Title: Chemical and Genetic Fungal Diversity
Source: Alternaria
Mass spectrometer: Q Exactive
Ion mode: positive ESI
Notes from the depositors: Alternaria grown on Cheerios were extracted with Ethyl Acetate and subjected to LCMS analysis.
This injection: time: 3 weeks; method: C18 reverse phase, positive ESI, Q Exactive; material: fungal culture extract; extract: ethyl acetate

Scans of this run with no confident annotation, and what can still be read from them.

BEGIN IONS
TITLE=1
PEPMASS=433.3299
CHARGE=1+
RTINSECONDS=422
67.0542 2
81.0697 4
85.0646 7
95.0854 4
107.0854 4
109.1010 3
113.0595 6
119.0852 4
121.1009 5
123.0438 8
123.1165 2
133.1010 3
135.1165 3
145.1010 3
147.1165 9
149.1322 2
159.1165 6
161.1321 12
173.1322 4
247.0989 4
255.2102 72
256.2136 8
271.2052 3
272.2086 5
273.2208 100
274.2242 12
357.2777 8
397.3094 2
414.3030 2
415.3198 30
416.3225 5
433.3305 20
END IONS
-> [M+H]+ of C27H44O4; a weak lead is Barbourgenin, CC1C2C(CC3C4CCC5CC(O)CCC5(C)C4CCC32C)OC12CCC(CO)CO2 or something close to it. Estimated probability 0.50.
Fragment ions: 85.0646: C5H9O+ | 113.0595: C6H9O2+ | 121.1009: C9H13+ | 123.0438: C7H7O2+ | 147.1165: C11H15+ | 159.1165: C12H15+ | 161.1321: C12H17+ | 173.1322: C13H17+ | 255.2102: C19H27+ (loss of C8H18O4) | 273.2208: C19H29O+ (loss of C8H16O3) | 357.2777: C24H37O2+ (loss of C3H8O2) | 415.3198: C27H43O3+ (loss of H2O) | 433.3305: precursor

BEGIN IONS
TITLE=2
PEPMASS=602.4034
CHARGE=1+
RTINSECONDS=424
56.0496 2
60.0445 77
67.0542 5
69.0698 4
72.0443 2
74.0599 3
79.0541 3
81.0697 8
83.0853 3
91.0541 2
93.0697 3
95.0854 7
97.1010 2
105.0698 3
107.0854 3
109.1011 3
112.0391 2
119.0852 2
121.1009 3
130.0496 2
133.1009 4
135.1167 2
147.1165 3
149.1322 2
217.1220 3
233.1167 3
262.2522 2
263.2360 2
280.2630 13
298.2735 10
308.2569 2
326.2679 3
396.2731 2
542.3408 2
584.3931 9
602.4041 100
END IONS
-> Ion formula probably C35H56NO7+. Estimated probability 0.81.
Fragment ions: 60.0445: C2H6NO+ | 67.0542: C5H7+ | 69.0698: C5H9+ | 74.0599: C3H8NO+ | 81.0697: C6H9+ | 93.0697: C7H9+ | 95.0854: C7H11+ | 233.1167: C14H17O3+ | 280.2630: C18H34NO+ | 298.2735: C18H36NO2+ | 326.2679: C19H36NO3+ | 584.3931: C35H54NO6+ (loss of H2O) | 602.4041: precursor

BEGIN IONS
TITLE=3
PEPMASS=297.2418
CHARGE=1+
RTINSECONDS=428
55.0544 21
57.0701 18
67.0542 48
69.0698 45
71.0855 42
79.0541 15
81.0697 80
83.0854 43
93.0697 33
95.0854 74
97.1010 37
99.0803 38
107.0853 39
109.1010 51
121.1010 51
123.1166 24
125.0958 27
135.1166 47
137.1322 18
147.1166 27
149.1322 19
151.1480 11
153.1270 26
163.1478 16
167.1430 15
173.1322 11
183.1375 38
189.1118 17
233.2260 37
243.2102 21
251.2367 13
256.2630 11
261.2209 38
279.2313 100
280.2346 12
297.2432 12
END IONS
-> A weak lead: FA 18:1;O2, C18H34O4, [M+H-H2O]+. Estimated probability 0.53.
Fragment ions: 55.0544: C4H7+ | 57.0701: C4H9+ | 67.0542: C5H7+ | 69.0698: C5H9+ | 71.0855: C5H11+ | 79.0541: C6H7+ | 81.0697: C6H9+ | 83.0854: C6H11+ | 93.0697: C7H9+ | 95.0854: C7H11+ | 97.1010: C7H13+ | 99.0803: C6H11O+ (loss of C12H22O2) | 107.0853: C8H11+ (loss of C10H22O3) | 109.1010: C8H13+ (loss of C10H20O3) | 121.1010: C9H13+ (loss of C9H20O3) | 123.1166: C9H15+ (loss of C9H18O3) | 125.0958: C8H13O+ (loss of C10H20O2) | 135.1166: C10H15+ (loss of C8H18O3) | 137.1322: C10H17+ (loss of C8H16O3) | 147.1166: C11H15+ (loss of C7H18O3) | 149.1322: C11H17+ (loss of C7H16O3) | 151.1480: C11H19+ (loss of C7H14O3) | 153.1270: C10H17O+ (loss of C8H16O2) | 163.1478: C12H19+ (loss of C6H14O3) | 167.1430: C11H19O+ (loss of C7H14O2) | 183.1375: C11H19O2+ (loss of C7H14O) | 233.2260: C17H29+ (loss of CH2O2 + H2O) | 243.2102: C18H27+ (loss of 3 H2O) | 251.2367: C17H31O+ (loss of CH2O2) | 261.2209: C18H29O+ (loss of 2 H2O) | 279.2313: C18H31O2+ (loss of H2O) | 297.2432: precursor

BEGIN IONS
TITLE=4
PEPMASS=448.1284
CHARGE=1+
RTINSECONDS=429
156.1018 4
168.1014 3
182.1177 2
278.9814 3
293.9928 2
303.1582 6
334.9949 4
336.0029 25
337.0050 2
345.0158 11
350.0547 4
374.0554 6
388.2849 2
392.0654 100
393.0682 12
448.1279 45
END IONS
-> Reads as metal adduct ion. Estimated probability 0.50.

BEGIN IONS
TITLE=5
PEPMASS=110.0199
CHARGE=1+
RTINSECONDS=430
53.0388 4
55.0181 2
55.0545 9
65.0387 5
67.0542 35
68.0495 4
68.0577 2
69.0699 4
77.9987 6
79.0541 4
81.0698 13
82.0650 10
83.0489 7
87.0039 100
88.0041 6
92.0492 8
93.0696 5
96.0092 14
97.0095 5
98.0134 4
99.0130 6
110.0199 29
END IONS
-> Reads as magnesium adduct ion (MgC2H4N3O+). This scan alone may not settle the call. Estimated probability 0.89.

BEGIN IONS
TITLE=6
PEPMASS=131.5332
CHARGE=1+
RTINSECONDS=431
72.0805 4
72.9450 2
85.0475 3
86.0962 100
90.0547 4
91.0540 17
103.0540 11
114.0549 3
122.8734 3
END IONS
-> No formula scored well. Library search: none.

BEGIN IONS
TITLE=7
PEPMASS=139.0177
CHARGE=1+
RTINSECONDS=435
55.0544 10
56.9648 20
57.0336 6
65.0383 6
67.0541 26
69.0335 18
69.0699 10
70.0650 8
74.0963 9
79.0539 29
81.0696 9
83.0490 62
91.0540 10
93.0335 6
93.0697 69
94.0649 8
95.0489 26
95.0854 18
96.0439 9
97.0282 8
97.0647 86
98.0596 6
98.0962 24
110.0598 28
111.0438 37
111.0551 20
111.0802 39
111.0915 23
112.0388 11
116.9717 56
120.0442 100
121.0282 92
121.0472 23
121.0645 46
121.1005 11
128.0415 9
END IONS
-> Low-mass fragments fit 65.0383 C5H5+, 57.0336 C3H5O+, 55.0544 C4H7+. No formula scored well. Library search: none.

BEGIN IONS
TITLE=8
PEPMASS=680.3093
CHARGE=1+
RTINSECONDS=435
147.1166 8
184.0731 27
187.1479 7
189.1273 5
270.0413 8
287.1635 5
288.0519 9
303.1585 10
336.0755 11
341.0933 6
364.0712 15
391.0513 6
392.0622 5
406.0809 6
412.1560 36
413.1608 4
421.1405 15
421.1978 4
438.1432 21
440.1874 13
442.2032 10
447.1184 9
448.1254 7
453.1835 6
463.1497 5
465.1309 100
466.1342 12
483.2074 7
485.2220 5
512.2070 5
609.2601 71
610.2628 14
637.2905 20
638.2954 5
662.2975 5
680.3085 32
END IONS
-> Low-mass fragments fit 147.1166 C11H15+. No formula scored well. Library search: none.

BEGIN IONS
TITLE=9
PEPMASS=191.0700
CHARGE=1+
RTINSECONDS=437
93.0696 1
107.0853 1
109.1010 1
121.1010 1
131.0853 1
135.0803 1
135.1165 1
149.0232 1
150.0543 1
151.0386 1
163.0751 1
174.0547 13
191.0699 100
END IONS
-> Reads as calcium adduct ion (CaC5H15N2O3+). Estimated probability 0.57.

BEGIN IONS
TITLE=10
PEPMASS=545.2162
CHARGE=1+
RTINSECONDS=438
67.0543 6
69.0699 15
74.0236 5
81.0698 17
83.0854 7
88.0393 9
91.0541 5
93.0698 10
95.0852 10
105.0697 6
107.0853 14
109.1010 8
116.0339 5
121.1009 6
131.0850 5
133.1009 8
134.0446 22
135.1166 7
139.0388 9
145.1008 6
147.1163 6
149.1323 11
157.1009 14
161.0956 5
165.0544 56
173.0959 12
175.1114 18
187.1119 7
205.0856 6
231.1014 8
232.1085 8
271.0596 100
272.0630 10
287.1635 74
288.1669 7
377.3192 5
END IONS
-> Low-mass fragments fit 157.1009 C12H13+, 149.1323 C11H17+, 147.1163 C11H15+, 145.1008 C11H13+, 139.0388 C7H7O3+, 135.1166 C10H15+, 131.0850 C10H11+, 121.1009 C9H13+, 116.0339 C4H6NO3+, 109.1010 C8H13+, 107.0853 C8H11+, 105.0697 C8H9+, 95.0852 C7H11+, 93.0698 C7H9+, 91.0541 C7H7+, 88.0393 C3H6NO2+, 83.0854 C6H11+, 81.0698 C6H9+, 69.0699 C5H9+, 67.0543 C5H7+. No formula scored well. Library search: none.

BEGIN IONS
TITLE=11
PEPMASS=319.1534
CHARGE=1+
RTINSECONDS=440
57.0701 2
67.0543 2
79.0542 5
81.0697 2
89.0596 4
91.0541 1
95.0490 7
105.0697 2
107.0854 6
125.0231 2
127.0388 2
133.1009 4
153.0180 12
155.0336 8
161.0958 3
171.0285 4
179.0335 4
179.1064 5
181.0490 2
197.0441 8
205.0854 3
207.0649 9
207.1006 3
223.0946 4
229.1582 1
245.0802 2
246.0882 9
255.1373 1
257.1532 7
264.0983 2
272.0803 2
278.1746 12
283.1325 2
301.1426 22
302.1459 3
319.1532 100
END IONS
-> Likely formula C18H22O5 ([M+H]+, ion C18H23O5+). Estimated probability 0.83.
Fragment ions: 57.0701: C4H9+ | 67.0543: C5H7+ | 79.0542: C6H7+ | 81.0697: C6H9+ | 91.0541: C7H7+ | 95.0490: C6H7O+ | 105.0697: C8H9+ | 107.0854: C8H11+ | 125.0231: C6H5O3+ (loss of C12H18O2) | 127.0388: C6H7O3+ (loss of C12H16O2) | 153.0180: C7H5O4+ (loss of C11H18O) | 155.0336: C7H7O4+ (loss of C11H16O) | 161.0958: C11H13O+ (loss of C7H10O4) | 171.0285: C7H7O5+ (loss of C11H16) | 179.0335: C9H7O4+ (loss of C9H16O) | 179.1064: C11H15O2+ (loss of C7H8O3) | 181.0490: C9H9O4+ (loss of C9H14O) | 197.0441: C9H9O5+ (loss of C9H14) | 205.0854: C12H13O3+ (loss of C6H10O2) | 207.0649: C11H11O4+ (loss of C7H12O) | 207.1006: C12H15O3+ (loss of C6H8O2) | 229.1582: C16H21O+ (loss of C2H2O4) | 245.0802: C14H13O4+ (loss of C4H10O) | 246.0882: C14H14O4+• | 255.1373: C17H19O2+ (loss of CH2O2 + H2O) | 257.1532: C17H21O2+ (loss of CH2O3) | 283.1325: C18H19O3+ (loss of 2 H2O) | 301.1426: C18H21O4+ (loss of H2O) | 319.1532: precursor

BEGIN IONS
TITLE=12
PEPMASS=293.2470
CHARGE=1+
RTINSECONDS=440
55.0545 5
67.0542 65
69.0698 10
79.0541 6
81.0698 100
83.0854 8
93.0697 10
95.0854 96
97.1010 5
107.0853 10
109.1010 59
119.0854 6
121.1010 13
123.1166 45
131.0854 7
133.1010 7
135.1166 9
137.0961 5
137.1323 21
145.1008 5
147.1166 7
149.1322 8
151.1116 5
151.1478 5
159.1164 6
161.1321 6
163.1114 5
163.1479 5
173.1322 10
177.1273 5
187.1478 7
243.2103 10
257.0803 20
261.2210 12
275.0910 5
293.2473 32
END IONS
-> A weak lead: FA 18:3 methyl ester, C19H32O2, [M+H]+. Estimated probability 0.84.
Fragment ions: 55.0545: C4H7+ | 67.0542: C5H7+ | 69.0698: C5H9+ | 79.0541: C6H7+ | 81.0698: C6H9+ | 83.0854: C6H11+ | 93.0697: C7H9+ | 95.0854: C7H11+ (loss of C12H22O2) | 97.1010: C7H13+ (loss of C12H20O2) | 107.0853: C8H11+ (loss of C11H22O2) | 109.1010: C8H13+ (loss of C11H20O2) | 119.0854: C9H11+ (loss of C10H22O2) | 121.1010: C9H13+ (loss of C10H20O2) | 123.1166: C9H15+ (loss of C10H18O2) | 131.0854: C10H11+ (loss of C9H22O2) | 135.1166: C10H15+ (loss of C9H18O2) | 137.0961: C9H13O+ (loss of C10H20O) | 137.1323: C10H17+ (loss of C9H16O2) | 145.1008: C11H13+ (loss of C8H20O2) | 147.1166: C11H15+ (loss of C8H18O2) | 149.1322: C11H17+ (loss of C8H16O2) | 151.1116: C10H15O+ (loss of C9H18O) | 151.1478: C11H19+ (loss of C8H14O2) | 159.1164: C12H15+ (loss of C7H18O2) | 161.1321: C12H17+ (loss of C7H16O2) | 163.1114: C11H15O+ (loss of C8H18O) | 163.1479: C12H19+ (loss of C7H14O2) | 177.1273: C12H17O+ (loss of C7H16O) | 243.2103: C18H27+ (loss of CH6O2) | 261.2210: C18H29O+ (loss of CH4O) | 293.2473: precursor

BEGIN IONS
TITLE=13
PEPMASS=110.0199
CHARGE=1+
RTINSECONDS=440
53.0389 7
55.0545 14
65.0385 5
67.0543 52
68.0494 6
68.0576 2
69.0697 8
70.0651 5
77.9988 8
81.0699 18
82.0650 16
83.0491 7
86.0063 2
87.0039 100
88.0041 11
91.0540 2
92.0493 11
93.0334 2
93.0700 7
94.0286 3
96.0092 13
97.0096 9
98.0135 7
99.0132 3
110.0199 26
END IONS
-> Reads as magnesium adduct ion (MgC2H4N3O+). This scan alone may not settle the call. Estimated probability 0.89.

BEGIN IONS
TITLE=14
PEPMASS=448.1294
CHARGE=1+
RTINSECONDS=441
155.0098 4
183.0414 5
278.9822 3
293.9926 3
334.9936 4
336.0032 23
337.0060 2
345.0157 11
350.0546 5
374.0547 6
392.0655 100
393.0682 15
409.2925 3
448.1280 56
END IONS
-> Reads as metal adduct ion. Estimated probability 0.50.

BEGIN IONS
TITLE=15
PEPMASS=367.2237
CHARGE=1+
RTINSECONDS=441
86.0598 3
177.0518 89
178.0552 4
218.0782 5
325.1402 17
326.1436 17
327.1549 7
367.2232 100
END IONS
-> Likely formula C22H32O3 ([M+Na]+, ion C22H32NaO3+). Estimated probability 0.89.
Ranked candidates for C22H32O3 [M+Na]+: Tricycloalternarene 4b, COC1CCC2=C(CC3C(C(C)CCC=C(C)C)=CCC3(C)O2)C1=O 0.17 | Tricycloalternarene 4a, COC1CCC(=O)C2=C1OC1(C)CC=C(C(C)CCC=C(C)C)C1C2 0.13 | COC1CCC(=O)C(CC2C(C)=CC=C2C(C)CCC=C(C)C)=C1O (in silico) 0.03 | none of these 0.67
Fragment ions: 177.0518: C8H10NaO3+ (loss of C14H22) | 367.2232: precursor

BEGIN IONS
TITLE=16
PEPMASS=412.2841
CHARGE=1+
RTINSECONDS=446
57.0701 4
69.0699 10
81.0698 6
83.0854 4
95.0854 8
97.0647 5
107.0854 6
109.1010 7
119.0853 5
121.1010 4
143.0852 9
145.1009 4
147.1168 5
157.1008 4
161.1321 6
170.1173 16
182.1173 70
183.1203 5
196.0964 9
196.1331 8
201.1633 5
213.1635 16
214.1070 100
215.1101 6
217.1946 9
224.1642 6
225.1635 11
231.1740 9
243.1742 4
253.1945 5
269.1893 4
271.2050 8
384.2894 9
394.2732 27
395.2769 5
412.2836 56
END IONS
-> Composition C26H38NO3+; not identified further. Likely class: Prenol lipids. Estimated probability 0.99.
Fragment ions: 69.0699: C5H9+ | 81.0698: C6H9+ | 95.0854: C7H11+ | 97.0647: C6H9O+ | 107.0854: C8H11+ | 109.1010: C8H13+ | 119.0853: C9H11+ | 121.1010: C9H13+ | 143.0852: C11H11+ | 147.1168: C11H15+ | 157.1008: C12H13+ | 161.1321: C12H17+ | 170.1173: C9H16NO2+ | 182.1173: C10H16NO2+ | 196.0964: C10H14NO3+ | 196.1331: C11H18NO2+ | 201.1633: C15H21+ | 213.1635: C16H21+ (loss of C10H17NO3) | 217.1946: C16H25+ (loss of C10H13NO3) | 224.1642: C13H22NO2+ (loss of C13H16O) | 225.1635: C17H21+ (loss of C9H17NO3) | 231.1740: C16H23O+ (loss of C10H15NO2) | 243.1742: C17H23O+ (loss of C9H15NO2) | 253.1945: C19H25+ (loss of C7H13NO3) | 271.2050: C19H27O+ (loss of C7H11NO2) | 384.2894: C25H38NO2+ (loss of CO) | 394.2732: C26H36NO2+ (loss of H2O) | 412.2836: precursor
